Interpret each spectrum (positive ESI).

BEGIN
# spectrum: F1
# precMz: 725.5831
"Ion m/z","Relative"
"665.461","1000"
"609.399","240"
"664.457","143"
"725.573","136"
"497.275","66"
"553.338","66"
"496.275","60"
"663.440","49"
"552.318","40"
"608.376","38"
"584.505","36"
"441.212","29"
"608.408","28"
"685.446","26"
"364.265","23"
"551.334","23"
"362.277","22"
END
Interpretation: Composition C45H77N2O5+; not identified further. Another ion of the same compound would help confirm this. Much of the strong signal is not assigned to this ion. Observed at 7.6 min.

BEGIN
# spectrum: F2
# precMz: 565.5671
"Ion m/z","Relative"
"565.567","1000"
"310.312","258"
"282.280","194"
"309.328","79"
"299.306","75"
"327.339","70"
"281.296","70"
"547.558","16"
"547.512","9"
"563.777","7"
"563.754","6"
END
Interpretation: Likely N-[2-(hexadecanoylamino)ethyl]octadecanamide, CCCCCCCCCCCCCCCCCC(=O)NCCNC(=O)CCCCCCCCCCCCCCC or a close isomer (C36H72N2O2, [M+H]+). Observed at 7.7 min.
Ranked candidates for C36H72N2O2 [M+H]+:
N-[2-(hexadecanoylamino)ethyl]octadecanamide, CCCCCCCCCCCCCCCCCC(=O)NCCNC(=O)CCCCCCCCCCCCCCC 0.73
other 0.27
Annotated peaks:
m/z 565.567 C36H73N2O2+ (precursor)
m/z 547.558 C36H71N2O+ (H2O lost)
m/z 327.339 C20H43N2O+
m/z 310.312 C20H40NO+
m/z 309.328 C20H41N2+
m/z 299.306 C18H39N2O+
m/z 282.280 C18H36NO+
m/z 281.296 C18H37N2+

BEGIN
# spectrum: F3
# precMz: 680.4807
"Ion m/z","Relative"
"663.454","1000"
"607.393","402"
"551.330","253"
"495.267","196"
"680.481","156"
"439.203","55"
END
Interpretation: [M+NH4]+ of C42H63O4P; best candidate, uncertain: Tris(2,4-di-tert-butylphenyl)phosphate, CC(C)(C)c1ccc(OP(=O)(Oc2ccc(C(C)(C)C)cc2C(C)(C)C)Oc2ccc(C(C)(C)C)cc2C(C)(C)C)c(C(C)(C)C)c1. Observed at 7.6 min.
Ranked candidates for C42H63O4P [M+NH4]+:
Tris(2,4-di-tert-butylphenyl)phosphate, CC(C)(C)c1ccc(OP(=O)(Oc2ccc(C(C)(C)C)cc2C(C)(C)C)Oc2ccc(C(C)(C)C)cc2C(C)(C)C)c(C(C)(C)C)c1 0.61
tris(3,5-ditert-butylphenyl) phosphate, CC(C)(C)c1cc(OP(=O)(Oc2cc(C(C)(C)C)cc(C(C)(C)C)c2)Oc2cc(C(C)(C)C)cc(C(C)(C)C)c2)cc(C(C)(C)C)c1 0.04
other 0.35
Annotated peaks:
m/z 680.481 C42H67NO4P+ (precursor)
m/z 663.454 C42H64O4P+ (NH3 lost)
m/z 607.393 C38H56O4P+ (C4H11N lost)
m/z 551.330 C34H48O4P+ (C8H19N lost)
m/z 495.267 C30H40O4P+ (C12H27N lost)
m/z 439.203 C26H32O4P+

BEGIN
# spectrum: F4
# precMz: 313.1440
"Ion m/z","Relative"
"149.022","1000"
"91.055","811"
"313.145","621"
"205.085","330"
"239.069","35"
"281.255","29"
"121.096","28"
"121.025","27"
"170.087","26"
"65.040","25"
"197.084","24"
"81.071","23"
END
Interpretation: Likely Benzyl butyl phthalate, CCCCOC(=O)c1ccccc1C(=O)OCc1ccccc1 or a close isomer (C19H20O4, [M+H]+). Likely class: Benzene and substituted derivatives. Observed at 7.7 min.
Ranked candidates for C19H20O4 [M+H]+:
Benzyl butyl phthalate, CCCCOC(=O)c1ccccc1C(=O)OCc1ccccc1 0.45
other 0.55
Annotated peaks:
m/z 313.145 C19H21O4+ (precursor)
m/z 205.085 C12H13O3+ (C7H8O lost)
m/z 149.022 C8H5O3+ (C11H16O lost)
m/z 91.055 C7H7+

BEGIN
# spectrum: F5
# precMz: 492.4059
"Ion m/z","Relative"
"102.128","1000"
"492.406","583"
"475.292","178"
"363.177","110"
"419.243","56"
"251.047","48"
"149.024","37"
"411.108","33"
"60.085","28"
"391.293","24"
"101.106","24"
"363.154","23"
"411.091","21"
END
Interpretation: Candidate ion formulas, none certain: C30H54NO4+, score 0.19. Small ions: 102.128 C6H16N+. Observed at 7.8 min.

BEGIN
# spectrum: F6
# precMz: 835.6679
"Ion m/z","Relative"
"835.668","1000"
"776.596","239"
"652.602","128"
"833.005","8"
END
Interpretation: Likely the lipid SM 42:2;O2 (C47H93N2O6P, [M+Na]+). Observed at 7.6 min.
Annotated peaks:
m/z 835.668 C47H93N2NaO6P+ (precursor)
m/z 776.596 C44H84NNaO6P+ (C3H9N lost)

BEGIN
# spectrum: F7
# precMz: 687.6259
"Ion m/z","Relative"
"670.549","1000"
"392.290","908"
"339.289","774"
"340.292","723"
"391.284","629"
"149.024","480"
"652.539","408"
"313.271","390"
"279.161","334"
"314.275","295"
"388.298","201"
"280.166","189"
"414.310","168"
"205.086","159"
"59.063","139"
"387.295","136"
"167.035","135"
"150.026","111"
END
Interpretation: Ion formula probably C40H83N2O6+. Another ion of the same compound would help confirm this. Observed at 7.8 min.

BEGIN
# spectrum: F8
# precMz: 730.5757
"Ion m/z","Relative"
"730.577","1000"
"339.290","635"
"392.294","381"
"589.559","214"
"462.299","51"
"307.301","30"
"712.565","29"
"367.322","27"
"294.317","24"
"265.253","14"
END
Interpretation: Tentatively the lipid PE O-36:2 (C41H80NO7P, [M+H]+). Observed at 7.6 min.
Annotated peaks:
m/z 730.577 C41H81NO7P+ (precursor)
m/z 712.565 C41H79NO6P+ (H2O lost)
m/z 589.559 C39H73O3+ (C2H8NO4P lost)
m/z 462.299 C23H45NO6P+
m/z 367.322 C23H43O3+
m/z 339.290 C21H39O3+

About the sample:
Source: Mus musculus
Study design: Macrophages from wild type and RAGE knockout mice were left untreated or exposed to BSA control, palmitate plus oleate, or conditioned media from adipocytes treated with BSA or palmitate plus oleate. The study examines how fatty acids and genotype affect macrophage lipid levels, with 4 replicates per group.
This injection: material: macrophages; method: QTOF positive mode; treatment: adipocyte conditioned medium, palmitate + oleate; genotype: wild type
Title: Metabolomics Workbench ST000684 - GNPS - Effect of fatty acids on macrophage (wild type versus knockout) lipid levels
Tags: Metabolomics Workbench, ST000684, MS analysis
Accession: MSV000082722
